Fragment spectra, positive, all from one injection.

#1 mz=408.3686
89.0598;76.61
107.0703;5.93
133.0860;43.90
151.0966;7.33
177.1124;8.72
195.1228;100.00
Tentatively 2-[2-[2-(2-tetradecoxyethoxy)ethoxy]ethoxy]ethanol, CCCCCCCCCCCCCCOCCOCCOCCOCCO or a related isomer (C22H46O5, [M+NH4]+). Class: Organooxygen compounds. Retention 681 s.
Structure candidates for C22H46O5 [M+NH4]+, most likely first: 2-[2-[2-(2-tetradecoxyethoxy)ethoxy]ethoxy]ethanol, CCCCCCCCCCCCCCOCCOCCOCCOCCO 0.65; not listed 0.35

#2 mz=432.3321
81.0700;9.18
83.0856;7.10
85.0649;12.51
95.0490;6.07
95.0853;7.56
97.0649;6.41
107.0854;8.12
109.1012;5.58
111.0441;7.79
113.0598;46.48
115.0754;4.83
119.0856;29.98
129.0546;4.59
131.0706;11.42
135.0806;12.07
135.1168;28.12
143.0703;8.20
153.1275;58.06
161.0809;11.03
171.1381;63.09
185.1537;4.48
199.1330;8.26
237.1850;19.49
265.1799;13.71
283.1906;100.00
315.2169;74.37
Likely formula C23H42O6 ([M+NH4]+, ion C23H46NO6+). Retention 663 s.

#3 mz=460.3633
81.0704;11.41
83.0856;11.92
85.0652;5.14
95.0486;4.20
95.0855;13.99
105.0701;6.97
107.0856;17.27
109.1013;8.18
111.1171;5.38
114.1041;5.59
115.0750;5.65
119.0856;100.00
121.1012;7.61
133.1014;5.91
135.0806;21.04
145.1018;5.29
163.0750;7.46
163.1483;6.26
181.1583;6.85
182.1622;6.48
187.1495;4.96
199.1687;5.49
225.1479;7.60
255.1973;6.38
Tentative composition C23H51NNaO6+. Another ion of the same compound would help confirm this. Retention 663 s.

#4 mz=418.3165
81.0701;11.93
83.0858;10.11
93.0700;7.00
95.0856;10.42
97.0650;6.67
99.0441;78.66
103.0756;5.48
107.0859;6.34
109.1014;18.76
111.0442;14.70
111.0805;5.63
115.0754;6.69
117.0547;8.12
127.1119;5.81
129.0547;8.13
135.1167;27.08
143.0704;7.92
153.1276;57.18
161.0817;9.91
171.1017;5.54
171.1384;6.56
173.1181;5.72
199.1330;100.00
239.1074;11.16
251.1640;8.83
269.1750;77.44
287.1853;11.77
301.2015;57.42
Tentative composition C22H44NO6+. Retention 656 s.

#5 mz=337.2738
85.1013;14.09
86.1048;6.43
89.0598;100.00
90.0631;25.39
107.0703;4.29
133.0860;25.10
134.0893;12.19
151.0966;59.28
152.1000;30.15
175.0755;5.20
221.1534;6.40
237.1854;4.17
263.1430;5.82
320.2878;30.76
Likely formula C21H36O3 ([M+H]+, ion C21H37O3+). Much of the strong signal is not assigned to this ion. Retention 660 s.

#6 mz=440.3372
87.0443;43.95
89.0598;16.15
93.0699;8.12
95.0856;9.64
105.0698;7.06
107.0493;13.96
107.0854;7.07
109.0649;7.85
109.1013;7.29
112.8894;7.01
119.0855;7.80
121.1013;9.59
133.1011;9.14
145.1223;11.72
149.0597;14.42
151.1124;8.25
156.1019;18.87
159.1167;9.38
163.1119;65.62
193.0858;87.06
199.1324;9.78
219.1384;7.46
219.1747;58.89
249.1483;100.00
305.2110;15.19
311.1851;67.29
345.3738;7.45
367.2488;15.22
Likely formula C25H42O5 ([M+NH4]+, ion C25H46NO5+). Class: Benzene and substituted derivatives. Retention 662 s.

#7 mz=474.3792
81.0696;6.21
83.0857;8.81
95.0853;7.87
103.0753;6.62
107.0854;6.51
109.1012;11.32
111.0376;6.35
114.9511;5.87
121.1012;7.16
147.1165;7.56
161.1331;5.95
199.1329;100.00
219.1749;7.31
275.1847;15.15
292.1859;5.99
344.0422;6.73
Likely formula C26H48O6 ([M+NH4]+, ion C26H52NO6+). Retention 676 s.

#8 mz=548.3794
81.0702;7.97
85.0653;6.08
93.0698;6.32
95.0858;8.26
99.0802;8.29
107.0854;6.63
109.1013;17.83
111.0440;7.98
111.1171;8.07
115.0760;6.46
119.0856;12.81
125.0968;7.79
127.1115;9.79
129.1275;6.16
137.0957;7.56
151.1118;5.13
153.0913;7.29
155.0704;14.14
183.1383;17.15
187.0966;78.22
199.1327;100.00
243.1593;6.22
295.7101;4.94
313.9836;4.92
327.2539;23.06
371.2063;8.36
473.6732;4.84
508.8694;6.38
Tentative composition C28H54NO9+. Retention 667 s.
Structure candidates for C28H50O9 [M+NH4]+, most likely first: CCC(C=C(C)C1CC(C)CC(O)C(C)(C)C2(O)OC(CC(OC)CC(=O)O1)CC(OC)C2OC)CO 0.08; CCC(C=C(C)C1CC(C)CC(O)C(C)(C)C(=O)C(OC)C(OC)CC(O)CC(OC)CC(=O)O1)CO 0.06; C=C1OC(C(C)=CC(CC)CO)CC(OC)CC(O)C(C)(C)C2(O)OC(CC(C)C1O)CC(OC)C2O 0.05; CCC(C=C(C)C1CC(OC)CC(O)C(C)(C)C2(O)OC(CC(C)C(C)C(=O)O1)CC(OC)C2O)CO 0.03; not listed 0.78

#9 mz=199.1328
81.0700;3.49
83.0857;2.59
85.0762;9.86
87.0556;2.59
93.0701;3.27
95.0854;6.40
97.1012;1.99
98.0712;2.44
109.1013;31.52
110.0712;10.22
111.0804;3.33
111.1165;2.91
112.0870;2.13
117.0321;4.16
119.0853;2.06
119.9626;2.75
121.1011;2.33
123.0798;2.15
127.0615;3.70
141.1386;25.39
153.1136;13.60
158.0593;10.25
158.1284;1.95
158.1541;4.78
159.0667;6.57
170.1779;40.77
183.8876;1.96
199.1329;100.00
Tentative composition C11H19O3+. Retention 676 s.

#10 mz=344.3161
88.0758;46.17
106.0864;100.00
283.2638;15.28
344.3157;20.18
Likely N,N-bis(2-hydroxyethyl)hexadecanamide, CCCCCCCCCCCCCCCC(=O)N(CCO)CCO or a close isomer (C20H41NO3, [M+H]+). Class: Fatty Acyls. Retention 660 s.
Structure candidates for C20H41NO3 [M+H]+, most likely first: N,N-bis(2-hydroxyethyl)hexadecanamide, CCCCCCCCCCCCCCCC(=O)N(CCO)CCO 0.77; not listed 0.23

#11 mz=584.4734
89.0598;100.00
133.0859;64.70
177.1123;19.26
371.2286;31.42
Tentatively CCCCCCCCCCCCCCOCCOCCOCCOCCOCCOCCOCCOCCO or a related isomer (C30H62O9, [M+NH4]+). Class: Organooxygen compounds. Retention 679 s.
Structure candidates for C30H62O9 [M+NH4]+, most likely first: CCCCCCCCCCCCCCOCCOCCOCCOCCOCCOCCOCCOCCO 0.60; not listed 0.40

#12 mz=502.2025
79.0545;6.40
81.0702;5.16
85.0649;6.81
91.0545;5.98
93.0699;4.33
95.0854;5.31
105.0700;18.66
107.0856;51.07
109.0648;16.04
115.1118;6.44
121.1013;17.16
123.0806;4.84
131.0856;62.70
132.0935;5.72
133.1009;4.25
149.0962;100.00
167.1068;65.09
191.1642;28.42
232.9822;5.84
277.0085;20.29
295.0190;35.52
By mass alone: 131.0856 C10H11+, 107.0856 C8H11+, 105.0700 C8H9+. Retention 661 s.

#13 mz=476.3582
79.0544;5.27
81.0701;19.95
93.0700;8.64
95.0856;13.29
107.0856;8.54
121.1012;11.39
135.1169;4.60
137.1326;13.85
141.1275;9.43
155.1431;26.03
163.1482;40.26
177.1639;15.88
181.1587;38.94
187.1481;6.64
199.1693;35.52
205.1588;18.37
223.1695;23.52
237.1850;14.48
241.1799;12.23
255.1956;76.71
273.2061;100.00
Likely formula C25H46O7 ([M+NH4]+, ion C25H50NO7+). Retention 664 s.

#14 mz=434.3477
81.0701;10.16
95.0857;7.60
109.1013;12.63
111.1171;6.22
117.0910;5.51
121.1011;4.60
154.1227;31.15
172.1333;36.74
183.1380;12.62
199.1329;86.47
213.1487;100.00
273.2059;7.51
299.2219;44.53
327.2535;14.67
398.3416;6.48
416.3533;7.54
Tentative composition C23H48NO6+. A better scan would help confirm this. Retention 673 s.

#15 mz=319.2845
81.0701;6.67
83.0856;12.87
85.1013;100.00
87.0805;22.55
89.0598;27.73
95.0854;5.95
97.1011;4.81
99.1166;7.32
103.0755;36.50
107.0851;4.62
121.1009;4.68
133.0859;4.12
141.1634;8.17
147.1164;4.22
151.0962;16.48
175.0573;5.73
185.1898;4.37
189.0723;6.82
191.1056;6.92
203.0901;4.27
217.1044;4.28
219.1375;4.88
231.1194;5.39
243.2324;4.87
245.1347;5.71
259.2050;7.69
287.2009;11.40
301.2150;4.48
Tentatively Triethylene Glycol Monododecyl Ether, CCCCCCCCCCCCOCCOCCOCCO or a related isomer (C18H38O4, [M+H]+). Class: Organooxygen compounds. Retention 657 s.

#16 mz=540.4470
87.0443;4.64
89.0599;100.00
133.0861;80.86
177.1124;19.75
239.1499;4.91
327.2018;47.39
Tentatively CCCCCCCCCCCCCCOCCOCCOCCOCCOCCOCCOCCO or a related isomer (C28H58O8, [M+NH4]+). Class: Organooxygen compounds. Retention 680 s.
Structure candidates for C28H58O8 [M+NH4]+, most likely first: CCCCCCCCCCCCCCOCCOCCOCCOCCOCCOCCOCCO 0.61; not listed 0.39

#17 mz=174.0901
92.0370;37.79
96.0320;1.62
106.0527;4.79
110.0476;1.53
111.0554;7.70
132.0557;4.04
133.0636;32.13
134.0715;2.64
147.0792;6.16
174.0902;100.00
Losses from the precursor: HCN to 147.0792. By mass alone: 132.0557 C7H6N3+. Retention 683 s.

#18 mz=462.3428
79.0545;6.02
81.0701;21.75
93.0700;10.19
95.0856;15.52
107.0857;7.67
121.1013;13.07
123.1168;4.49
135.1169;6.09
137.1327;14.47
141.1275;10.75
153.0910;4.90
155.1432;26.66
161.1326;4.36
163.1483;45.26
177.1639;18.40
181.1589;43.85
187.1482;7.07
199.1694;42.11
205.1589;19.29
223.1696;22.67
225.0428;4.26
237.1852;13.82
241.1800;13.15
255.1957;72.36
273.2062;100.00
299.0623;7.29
Likely formula C24H44O7 ([M+NH4]+, ion C24H48NO7+). Retention 657 s.

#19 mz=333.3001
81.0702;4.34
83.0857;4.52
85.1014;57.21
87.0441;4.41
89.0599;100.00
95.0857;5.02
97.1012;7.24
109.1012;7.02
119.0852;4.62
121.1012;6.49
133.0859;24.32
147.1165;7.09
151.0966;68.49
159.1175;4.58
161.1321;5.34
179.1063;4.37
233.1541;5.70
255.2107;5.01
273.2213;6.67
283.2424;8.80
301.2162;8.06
Tentatively 2-[2-(2-tridecoxyethoxy)ethoxy]ethanol, CCCCCCCCCCCCCOCCOCCOCCO or a related isomer (C19H40O4, [M+H]+). Class: Organooxygen compounds. Retention 659 s.
Structure candidates for C19H40O4 [M+H]+, most likely first: 2-[2-(2-tridecoxyethoxy)ethoxy]ethanol, CCCCCCCCCCCCCOCCOCCOCCO 0.18; not listed 0.82

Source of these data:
Source given for the study: environmental samples
MS platform: Q Exactive
Setting: coral reef
Material: reef water dissolved organic matter
Project: Moorea2021 Diel PearlJam Recharge
